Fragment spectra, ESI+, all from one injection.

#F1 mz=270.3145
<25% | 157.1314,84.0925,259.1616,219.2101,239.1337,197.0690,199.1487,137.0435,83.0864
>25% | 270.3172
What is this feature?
The ion is C18H40N+. This scan alone may not settle the call. RT = 8.8 min

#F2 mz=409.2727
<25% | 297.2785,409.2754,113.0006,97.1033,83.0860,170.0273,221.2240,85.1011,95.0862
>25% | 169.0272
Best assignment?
Ion formula probably C20H42O6P+. Confidence 0.58. RT = 8.8 min.
Candidates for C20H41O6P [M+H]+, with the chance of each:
- CCCCCCCCCCCCCCCC1OCC(COP(=O)(O)OC)O1 (in silico) (0.16)
- something else (0.84)
Peaks:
- 409.2754 C20H42O6P+ precursor
- 297.2785 C19H37O2+ loss of CH5O4P
- 113.0006 CH6O4P+
- 95.0862 C7H11+
- 85.1011 C6H13+
- 83.0860 C6H11+

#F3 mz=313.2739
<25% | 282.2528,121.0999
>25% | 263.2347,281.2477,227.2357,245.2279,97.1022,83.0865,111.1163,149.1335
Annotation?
The ion is C19H37O3+. Confidence 1.00. RT = 8.8 min.
Peaks:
- 281.2477 C18H33O2+ loss of CH4O
- 245.2279 C18H29+ loss of CH8O3
- 227.2357 C15H31O+ loss of C4H6O2
- 149.1335 C11H17+ loss of C8H20O3
- 121.0999 C9H13+ loss of C10H24O3
- 111.1163 C8H15+
- 97.1022 C7H13+
- 83.0865 C6H11+

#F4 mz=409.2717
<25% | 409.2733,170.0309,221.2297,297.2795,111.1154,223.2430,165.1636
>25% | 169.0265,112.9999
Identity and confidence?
Ion formula probably C20H42O6P+. Confidence 0.58. RT = 8.8 min.
Candidates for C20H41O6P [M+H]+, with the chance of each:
- CCCCCCCCCCCCCCCC1OCC(COP(=O)(O)OC)O1 (in silico) (0.16)
- something else (0.84)
Peaks:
- 409.2733 C20H42O6P+ precursor
- 297.2795 C19H37O2+ loss of CH5O4P
- 169.0265 C4H10O5P+
- 112.9999 CH6O4P+

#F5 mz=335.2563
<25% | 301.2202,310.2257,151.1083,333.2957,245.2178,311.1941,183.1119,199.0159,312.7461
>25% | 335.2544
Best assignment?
The ion is C19H36NaO3+. This ion alone may not settle the call. RT = 8.8 min

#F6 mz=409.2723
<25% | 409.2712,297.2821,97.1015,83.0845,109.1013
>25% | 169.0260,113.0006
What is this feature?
Ion formula probably C20H42O6P+. Confidence 0.58. RT = 8.8 min.
Candidates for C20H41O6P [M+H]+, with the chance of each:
- CCCCCCCCCCCCCCCC1OCC(COP(=O)(O)OC)O1 (in silico) (0.16)
- something else (0.84)
Peaks:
- 409.2712 C20H42O6P+ precursor
- 169.0260 C4H10O5P+
- 113.0006 CH6O4P+
- 97.1015 C7H13+
- 83.0845 C6H11+

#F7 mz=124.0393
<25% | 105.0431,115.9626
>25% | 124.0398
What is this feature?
Ion formula probably C6H6NO2+. This scan alone may not settle the call. RT = 8.9 min

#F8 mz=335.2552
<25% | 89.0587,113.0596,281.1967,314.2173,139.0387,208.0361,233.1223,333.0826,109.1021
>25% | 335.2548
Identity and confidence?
The ion is C19H36NaO3+. This ion alone may not settle the call. RT = 8.9 min

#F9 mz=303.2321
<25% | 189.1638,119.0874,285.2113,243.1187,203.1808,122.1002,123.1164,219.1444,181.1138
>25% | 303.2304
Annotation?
The ion is C20H31O2+. RT = 8.9 min

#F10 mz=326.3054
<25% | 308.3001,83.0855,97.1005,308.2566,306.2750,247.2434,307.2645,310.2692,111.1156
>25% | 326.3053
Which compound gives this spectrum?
The ion is C20H40NO2+. RT = 8.9 min

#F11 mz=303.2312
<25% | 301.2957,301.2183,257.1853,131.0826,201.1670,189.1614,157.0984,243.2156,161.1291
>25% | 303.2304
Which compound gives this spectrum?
Ion formula probably C20H31O2+. RT = 8.9 min

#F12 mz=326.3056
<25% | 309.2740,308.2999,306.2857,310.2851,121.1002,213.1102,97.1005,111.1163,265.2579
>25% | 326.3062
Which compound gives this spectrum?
The ion is C20H40NO2+. RT = 8.9 min

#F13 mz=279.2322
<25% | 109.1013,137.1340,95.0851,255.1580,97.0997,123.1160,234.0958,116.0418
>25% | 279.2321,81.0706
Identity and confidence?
The ion is C18H31O2+. RT = 8.9 min

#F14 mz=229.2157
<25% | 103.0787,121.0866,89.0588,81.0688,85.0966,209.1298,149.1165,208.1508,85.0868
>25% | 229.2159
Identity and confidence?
Ion formula probably C14H29O2+. RT = 8.9 min

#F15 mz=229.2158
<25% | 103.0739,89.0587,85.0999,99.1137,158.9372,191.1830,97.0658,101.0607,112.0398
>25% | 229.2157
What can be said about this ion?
Ion C14H29O2+, likely [M+H]+ of C14H28O2; structure open. RT = 8.9 min

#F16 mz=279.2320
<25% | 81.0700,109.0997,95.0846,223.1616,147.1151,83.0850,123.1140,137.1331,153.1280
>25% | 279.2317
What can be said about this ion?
The ion is C18H31O2+. RT = 8.9 min

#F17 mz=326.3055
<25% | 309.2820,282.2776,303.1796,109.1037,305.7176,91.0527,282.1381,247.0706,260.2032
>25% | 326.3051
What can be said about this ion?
The ion is C20H40NO2+. RT = 8.9 min

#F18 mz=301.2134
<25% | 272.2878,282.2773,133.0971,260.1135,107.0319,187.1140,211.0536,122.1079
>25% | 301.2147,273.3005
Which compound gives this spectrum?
The ion is C18H30NaO2+. This ion alone may not settle the call. RT = 8.9 min

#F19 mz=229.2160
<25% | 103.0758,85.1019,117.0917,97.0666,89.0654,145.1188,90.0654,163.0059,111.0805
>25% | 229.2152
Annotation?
Ion C14H29O2+, likely [M+H]+ of C14H28O2; structure open. RT = 8.9 min

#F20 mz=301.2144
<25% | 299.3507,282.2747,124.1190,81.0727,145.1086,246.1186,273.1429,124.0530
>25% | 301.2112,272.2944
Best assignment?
The ion is C18H30NaO2+. This ion alone may not settle the call. RT = 9.0 min

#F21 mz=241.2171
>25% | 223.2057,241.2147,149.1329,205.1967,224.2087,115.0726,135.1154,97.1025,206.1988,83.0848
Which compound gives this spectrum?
Ion formula probably C15H29O2+. RT = 9.0 min

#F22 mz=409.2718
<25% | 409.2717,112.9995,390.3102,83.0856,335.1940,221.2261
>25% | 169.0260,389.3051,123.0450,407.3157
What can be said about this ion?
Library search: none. No formula scored well. Fragments with one fitting formula: 123.0450 C7H7O2+, 83.0856 C6H11+. RT = 9.0 min

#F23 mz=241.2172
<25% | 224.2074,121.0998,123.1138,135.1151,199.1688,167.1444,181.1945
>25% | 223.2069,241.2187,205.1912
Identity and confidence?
Ion formula probably C15H29O2+. RT = 9.0 min

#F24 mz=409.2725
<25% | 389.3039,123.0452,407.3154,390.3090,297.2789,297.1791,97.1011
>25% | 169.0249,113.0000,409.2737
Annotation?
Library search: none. No formula scored well. Fragments with one fitting formula: 123.0452 C7H7O2+, 97.1011 C7H13+. RT = 9.0 min

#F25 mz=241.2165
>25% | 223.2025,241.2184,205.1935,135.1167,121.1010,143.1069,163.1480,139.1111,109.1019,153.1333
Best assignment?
The ion is C15H29O2+. Confidence 0.97. RT = 9.0 min.
Peaks:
- 241.2184 C15H29O2+ precursor
- 205.1935 C15H25+ loss of 2 H2O
- 163.1480 C12H19+ loss of C3H10O2
- 143.1069 C8H15O2+ loss of C7H14
- 139.1111 C9H15O+ loss of C6H14O
- 121.1010 C9H13+ loss of C6H16O2
- 109.1019 C8H13+ loss of C7H16O2

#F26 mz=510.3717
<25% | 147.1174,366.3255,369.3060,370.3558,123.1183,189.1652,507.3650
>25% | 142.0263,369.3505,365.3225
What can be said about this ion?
Likely CC(C)CCCC(C)C1CCC2C3CC=C4CC(OP(=O)(O)OCCN)CCC4(C)C3CCC12C or a close isomer (C29H52NO4P, [M+H]+). Likely class: Steroids and steroid derivatives. Confidence 0.72. RT = 9.0 min.
Candidates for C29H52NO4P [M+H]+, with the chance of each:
- CC(C)CCCC(C)C1CCC2C3CC=C4CC(OP(=O)(O)OCCN)CCC4(C)C3CCC12C (0.33)
- something else (0.67)
Peaks:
- 369.3505 C27H45+ loss of C2H8NO4P
- 365.3225 C27H41+ loss of C2H12NO4P
- 189.1652 C14H21+
- 147.1174 C11H15+
- 142.0263 C2H9NO4P+

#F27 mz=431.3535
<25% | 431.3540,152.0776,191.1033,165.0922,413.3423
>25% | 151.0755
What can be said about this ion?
Ion formula probably C28H47O3+. This scan alone may not settle the call. Confidence 0.84. RT = 9.0 min.
Peaks:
- 431.3540 C28H47O3+ precursor
- 151.0755 C9H11O2+

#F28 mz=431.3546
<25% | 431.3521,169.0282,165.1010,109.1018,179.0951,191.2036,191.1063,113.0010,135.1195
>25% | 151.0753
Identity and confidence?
Ion formula probably C28H47O3+. This scan alone may not settle the call. Confidence 0.83. RT = 9.0 min.
Peaks:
- 431.3521 C28H47O3+ precursor
- 151.0753 C9H11O2+
- 109.1018 C8H13+

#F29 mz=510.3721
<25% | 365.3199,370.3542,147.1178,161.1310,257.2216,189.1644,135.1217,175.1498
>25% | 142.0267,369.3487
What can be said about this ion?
Likely CC(C)CCCC(C)C1CCC2C3CC=C4CC(OP(=O)(O)OCCN)CCC4(C)C3CCC12C or a close isomer (C29H52NO4P, [M+H]+). Likely class: Steroids and steroid derivatives. Confidence 0.73. RT = 9.1 min.
Candidates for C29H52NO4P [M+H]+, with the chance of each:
- CC(C)CCCC(C)C1CCC2C3CC=C4CC(OP(=O)(O)OCCN)CCC4(C)C3CCC12C (0.34)
- something else (0.66)
Peaks:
- 369.3487 C27H45+ loss of C2H8NO4P
- 189.1644 C14H21+
- 147.1178 C11H15+
- 142.0267 C2H9NO4P+

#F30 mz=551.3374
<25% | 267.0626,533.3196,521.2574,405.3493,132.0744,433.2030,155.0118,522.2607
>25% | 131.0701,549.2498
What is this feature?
Ion formula probably C27H52O9P+. Confidence 0.51. RT = 9.1 min.
Peaks:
- 405.3493 C23H50O3P+ loss of C4H2O6
- 267.0626 C9H16O7P+
- 131.0701 C6H11O3+

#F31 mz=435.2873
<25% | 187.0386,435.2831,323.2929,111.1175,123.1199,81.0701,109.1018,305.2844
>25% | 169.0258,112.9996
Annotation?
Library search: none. No formula scored well. Fragments with one fitting formula: 111.1175 C8H15+, 109.1018 C8H13+, 81.0701 C6H9+. RT = 9.1 min

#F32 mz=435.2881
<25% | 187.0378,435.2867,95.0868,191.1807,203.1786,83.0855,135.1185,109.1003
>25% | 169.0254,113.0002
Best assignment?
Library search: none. No formula scored well. Fragments with one fitting formula: 95.0868 C7H11+, 83.0855 C6H11+. RT = 9.1 min

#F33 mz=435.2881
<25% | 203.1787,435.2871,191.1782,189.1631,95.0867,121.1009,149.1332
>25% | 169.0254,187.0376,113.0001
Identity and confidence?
Ion formula probably C22H44O6P+. Confidence 0.56. RT = 9.1 min.
Candidates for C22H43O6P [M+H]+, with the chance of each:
- CCCCCC=CCC=CCCCCCCCCOCC(O)COP(=O)(O)OC (in silico) (0.17)
- something else (0.83)
Peaks:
- 435.2871 C22H44O6P+ precursor
- 203.1787 C15H23+
- 191.1782 C14H23+
- 189.1631 C14H21+
- 169.0254 C4H10O5P+
- 149.1332 C11H17+
- 121.1009 C9H13+
- 113.0001 CH6O4P+
- 95.0867 C7H11+

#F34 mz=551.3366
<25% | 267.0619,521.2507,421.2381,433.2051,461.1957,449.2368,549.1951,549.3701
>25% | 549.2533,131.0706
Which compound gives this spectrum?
Ion formula probably C27H52O9P+. Confidence 0.51. RT = 9.1 min.
Peaks:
- 421.2381 C20H38O7P+ loss of C7H14O2
- 267.0619 C9H16O7P+
- 131.0706 C6H11O3+

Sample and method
Source: Mus musculus
Acquired on: maXis
Run details: material: cecum; treatment: Streptococcus with PIC
Project: CalTech murine model autism study
